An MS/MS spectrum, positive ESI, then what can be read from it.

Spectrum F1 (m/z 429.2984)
429.2980 | 100 C27H41O4+ (precursor); 285.1847 | 58 C19H25O2+; 133.1011 | 24 C10H13+; 149.0959 | 23 C10H13O+; 271.2052 | 8 C19H27O+; 272.2979 | 6; 197.1331 | 5 C15H17+; 69.0700 | 5 C5H9+; 390.0362 | 5; 68.9801 | 4
-> Likely formula C27H40O4 ([M+H]+, ion C27H41O4+). A better scan would help confirm this. Retention 405 s.

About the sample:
Organism: Mus musculus
Mass spectrometer: Q Exactive
Study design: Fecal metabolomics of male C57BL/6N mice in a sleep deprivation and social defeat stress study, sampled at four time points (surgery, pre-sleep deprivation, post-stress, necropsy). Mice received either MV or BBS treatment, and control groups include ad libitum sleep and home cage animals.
This injection: material: stool; strain: C57BL/6N; latitude and longitude as deposited: 42.06 N, 87.67 W; treatment: MV; method: C18 reverse phase, positive mode, Q Exactive; sleep: ad libitum; time: post stress; extract: methanol-water (1:1)
Dataset: ONR Primary - Stool
